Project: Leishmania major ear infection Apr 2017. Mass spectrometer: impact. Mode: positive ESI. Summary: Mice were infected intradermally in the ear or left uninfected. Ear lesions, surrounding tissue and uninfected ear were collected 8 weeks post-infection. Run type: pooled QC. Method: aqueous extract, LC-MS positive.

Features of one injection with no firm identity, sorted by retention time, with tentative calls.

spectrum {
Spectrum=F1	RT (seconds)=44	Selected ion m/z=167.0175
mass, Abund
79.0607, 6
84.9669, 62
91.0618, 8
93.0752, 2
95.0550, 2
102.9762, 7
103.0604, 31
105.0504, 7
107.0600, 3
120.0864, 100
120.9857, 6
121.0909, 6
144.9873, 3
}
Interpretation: Likely inorganic or metal-containing ion. A better scan would help confirm this.

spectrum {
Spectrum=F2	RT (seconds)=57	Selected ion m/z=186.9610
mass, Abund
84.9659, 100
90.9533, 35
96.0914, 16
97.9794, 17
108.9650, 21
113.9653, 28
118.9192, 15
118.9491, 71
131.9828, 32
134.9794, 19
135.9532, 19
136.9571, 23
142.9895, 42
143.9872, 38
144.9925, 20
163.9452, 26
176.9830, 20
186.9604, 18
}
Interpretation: Likely inorganic or metal-containing ion. A better scan would help confirm this.

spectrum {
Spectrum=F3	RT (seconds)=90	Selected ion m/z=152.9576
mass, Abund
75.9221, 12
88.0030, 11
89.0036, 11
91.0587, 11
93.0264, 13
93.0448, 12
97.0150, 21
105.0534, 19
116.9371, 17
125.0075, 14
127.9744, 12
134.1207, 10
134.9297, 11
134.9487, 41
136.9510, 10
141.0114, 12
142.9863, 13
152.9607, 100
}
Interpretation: Mass differences fit H2O to 134.9487, 2 H2O to 116.9371.

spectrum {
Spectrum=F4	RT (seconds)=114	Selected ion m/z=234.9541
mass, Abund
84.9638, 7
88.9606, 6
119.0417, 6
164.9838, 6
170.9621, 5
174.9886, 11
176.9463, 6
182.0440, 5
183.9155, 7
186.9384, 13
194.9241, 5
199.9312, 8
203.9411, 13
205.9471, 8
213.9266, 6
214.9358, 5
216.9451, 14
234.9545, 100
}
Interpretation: Mass differences fit H2O to 216.9451.

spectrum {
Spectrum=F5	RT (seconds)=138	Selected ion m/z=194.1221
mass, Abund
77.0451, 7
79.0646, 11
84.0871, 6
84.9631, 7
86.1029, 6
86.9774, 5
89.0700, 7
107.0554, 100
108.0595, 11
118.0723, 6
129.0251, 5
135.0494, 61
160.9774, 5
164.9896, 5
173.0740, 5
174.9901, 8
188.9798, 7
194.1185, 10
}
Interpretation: Mass differences fit C3H9N to 135.0494.

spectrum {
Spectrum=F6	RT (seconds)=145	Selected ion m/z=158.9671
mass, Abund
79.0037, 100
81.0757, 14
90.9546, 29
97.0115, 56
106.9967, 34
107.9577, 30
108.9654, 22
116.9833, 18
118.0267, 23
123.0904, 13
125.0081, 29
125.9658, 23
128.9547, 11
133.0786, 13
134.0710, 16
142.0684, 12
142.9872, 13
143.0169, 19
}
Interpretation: Likely inorganic or metal-containing ion. A better scan would help confirm this.

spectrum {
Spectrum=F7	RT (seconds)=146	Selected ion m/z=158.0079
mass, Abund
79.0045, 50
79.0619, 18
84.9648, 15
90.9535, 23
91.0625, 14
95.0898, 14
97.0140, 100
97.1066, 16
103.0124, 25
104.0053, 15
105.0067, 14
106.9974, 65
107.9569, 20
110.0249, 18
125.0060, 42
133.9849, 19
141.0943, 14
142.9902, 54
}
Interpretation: Unknown.

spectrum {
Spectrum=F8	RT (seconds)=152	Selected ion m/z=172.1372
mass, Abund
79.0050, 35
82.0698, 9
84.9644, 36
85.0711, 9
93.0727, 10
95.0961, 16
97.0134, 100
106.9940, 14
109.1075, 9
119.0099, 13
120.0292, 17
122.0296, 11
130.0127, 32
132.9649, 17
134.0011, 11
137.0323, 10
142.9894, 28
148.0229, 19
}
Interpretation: No annotation.

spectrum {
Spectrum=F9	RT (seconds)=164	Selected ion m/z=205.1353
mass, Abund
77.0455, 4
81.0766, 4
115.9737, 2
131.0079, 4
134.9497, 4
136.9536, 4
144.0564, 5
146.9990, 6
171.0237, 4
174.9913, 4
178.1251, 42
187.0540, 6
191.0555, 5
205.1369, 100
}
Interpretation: Mass differences fit HCN to 178.1251. Candidate ion formulas, none certain: C12H17N2O+, score 0.11.

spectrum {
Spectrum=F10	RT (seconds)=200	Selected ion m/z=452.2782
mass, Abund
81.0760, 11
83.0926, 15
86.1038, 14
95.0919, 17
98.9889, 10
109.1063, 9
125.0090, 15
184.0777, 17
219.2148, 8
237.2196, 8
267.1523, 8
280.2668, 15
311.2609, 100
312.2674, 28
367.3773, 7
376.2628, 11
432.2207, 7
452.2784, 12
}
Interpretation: Ion formula probably C21H43NO7P+. Likely class: Glycerophospholipids.
Annotated peaks: m/z 452.2784 C21H43NO7P+ precursor; m/z 376.2628 C19H39NO4P+ (C2H4O3 lost); m/z 311.2609 C19H35O3+; m/z 280.2668 C18H34NO+; m/z 184.0777 C12H10NO+

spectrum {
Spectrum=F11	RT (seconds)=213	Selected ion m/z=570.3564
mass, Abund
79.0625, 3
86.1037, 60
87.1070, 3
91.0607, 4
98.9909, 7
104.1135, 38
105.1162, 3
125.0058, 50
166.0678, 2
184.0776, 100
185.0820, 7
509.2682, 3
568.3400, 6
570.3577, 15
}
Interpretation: C30H53NO7P+; most likely C30H52NO7P as [M+H]+. No structure assigned. Much of the strong signal is not assigned to this ion.

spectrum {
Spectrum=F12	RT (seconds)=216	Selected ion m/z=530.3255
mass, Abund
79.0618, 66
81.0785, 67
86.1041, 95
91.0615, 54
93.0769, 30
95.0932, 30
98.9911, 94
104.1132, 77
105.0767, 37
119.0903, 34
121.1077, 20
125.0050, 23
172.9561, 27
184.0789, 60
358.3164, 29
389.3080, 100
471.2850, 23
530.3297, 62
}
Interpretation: Ion formula C27H49NO7P+; adduct and structure open. A better scan would help confirm this.

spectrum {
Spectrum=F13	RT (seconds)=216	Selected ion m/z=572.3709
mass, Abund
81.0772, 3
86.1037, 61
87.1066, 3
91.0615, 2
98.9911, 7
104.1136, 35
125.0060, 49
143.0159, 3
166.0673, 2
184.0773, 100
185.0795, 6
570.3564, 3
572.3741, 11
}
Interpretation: C30H55NO7P+; most likely C30H54NO7P as [M+H]+. No structure assigned. Much of the strong signal is not assigned to this ion.

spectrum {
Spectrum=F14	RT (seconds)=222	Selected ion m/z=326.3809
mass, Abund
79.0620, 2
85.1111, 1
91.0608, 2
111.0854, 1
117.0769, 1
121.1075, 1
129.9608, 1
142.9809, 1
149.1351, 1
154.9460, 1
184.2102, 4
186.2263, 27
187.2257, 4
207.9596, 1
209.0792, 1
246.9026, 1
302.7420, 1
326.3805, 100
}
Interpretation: Ion formula C22H48N+; adduct and structure open. A better scan would help confirm this.

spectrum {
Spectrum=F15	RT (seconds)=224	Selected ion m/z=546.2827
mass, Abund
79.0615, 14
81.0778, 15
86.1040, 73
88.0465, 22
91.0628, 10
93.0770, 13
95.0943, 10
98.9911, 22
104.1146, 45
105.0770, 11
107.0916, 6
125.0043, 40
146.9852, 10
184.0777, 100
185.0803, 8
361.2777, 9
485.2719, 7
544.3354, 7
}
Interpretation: Tentatively the lipid LPS 20:4 (C26H44NO9P, [M+H]+).

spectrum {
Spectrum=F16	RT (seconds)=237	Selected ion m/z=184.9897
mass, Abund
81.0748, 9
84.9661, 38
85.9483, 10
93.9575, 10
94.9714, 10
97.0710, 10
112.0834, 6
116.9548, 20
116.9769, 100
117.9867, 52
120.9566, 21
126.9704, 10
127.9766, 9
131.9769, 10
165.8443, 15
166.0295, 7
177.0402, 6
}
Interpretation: Likely inorganic or metal-containing ion. A better scan would help confirm this.

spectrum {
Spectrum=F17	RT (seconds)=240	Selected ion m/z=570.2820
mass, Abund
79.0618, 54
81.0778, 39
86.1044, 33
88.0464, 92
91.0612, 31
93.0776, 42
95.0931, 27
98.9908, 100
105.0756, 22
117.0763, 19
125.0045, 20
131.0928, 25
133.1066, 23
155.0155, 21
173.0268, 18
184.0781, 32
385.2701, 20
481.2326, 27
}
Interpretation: Unknown.

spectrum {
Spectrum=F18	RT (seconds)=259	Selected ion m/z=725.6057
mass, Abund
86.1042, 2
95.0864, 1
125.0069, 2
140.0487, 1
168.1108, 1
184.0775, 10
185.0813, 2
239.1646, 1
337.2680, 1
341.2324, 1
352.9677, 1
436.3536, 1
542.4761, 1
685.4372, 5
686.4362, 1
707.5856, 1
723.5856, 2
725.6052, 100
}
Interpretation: Unknown.

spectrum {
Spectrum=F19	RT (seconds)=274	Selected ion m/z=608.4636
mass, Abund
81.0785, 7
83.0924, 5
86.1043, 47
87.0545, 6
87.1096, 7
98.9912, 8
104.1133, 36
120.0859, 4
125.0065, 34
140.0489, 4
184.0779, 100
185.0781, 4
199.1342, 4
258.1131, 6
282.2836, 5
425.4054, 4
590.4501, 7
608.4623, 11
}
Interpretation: C32H67NO7P+; most likely C32H66NO7P as [M+H]+. No structure assigned. Much of the strong signal is not assigned to this ion.

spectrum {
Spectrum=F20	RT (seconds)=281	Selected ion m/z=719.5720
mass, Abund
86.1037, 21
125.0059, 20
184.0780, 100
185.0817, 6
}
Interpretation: Ion formula probably C39H80N2O7P+.
Annotated peaks: m/z 184.0780 C12H10NO+

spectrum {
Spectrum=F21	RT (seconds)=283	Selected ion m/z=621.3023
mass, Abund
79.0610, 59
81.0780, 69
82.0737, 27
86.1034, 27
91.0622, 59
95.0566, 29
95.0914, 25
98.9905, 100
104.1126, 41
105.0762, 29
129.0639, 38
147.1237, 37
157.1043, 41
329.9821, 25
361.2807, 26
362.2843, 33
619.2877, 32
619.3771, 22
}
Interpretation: Ion formula probably C29H50O12P+. A better scan would help confirm this. Much of the strong signal is not assigned to this ion.

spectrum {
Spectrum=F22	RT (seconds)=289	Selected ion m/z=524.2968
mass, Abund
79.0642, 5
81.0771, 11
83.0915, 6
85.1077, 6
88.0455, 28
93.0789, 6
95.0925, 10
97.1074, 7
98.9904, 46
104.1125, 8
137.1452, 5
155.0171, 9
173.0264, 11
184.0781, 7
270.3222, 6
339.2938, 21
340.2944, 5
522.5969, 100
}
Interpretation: Ion formula probably C24H47NO9P+. A better scan would help confirm this. Much of the strong signal is not assigned to this ion.

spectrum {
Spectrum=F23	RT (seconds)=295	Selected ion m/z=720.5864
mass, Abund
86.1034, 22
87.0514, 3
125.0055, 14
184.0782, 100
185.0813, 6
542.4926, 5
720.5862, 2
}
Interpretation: Likely the lipid PC O-32:0 (C40H82NO7P, [M+H]+). A better scan would help confirm this.
Annotated peaks: m/z 720.5862 C40H83NO7P+ precursor; m/z 184.0782 C12H10NO+

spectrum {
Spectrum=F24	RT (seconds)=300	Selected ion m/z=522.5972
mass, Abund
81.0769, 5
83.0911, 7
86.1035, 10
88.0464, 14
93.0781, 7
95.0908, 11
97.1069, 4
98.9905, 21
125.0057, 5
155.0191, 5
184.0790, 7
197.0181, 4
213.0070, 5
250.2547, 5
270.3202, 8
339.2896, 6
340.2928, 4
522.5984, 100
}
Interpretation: Ion formula probably C36H76N+.

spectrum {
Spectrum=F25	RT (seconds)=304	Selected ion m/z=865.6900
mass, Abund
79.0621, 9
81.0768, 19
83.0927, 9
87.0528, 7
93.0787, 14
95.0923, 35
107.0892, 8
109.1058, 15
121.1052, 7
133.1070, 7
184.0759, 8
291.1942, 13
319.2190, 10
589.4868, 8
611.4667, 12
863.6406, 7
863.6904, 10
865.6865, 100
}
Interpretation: Ion formula probably C53H94NaO7+. This spectrum alone may not be enough to confirm it.
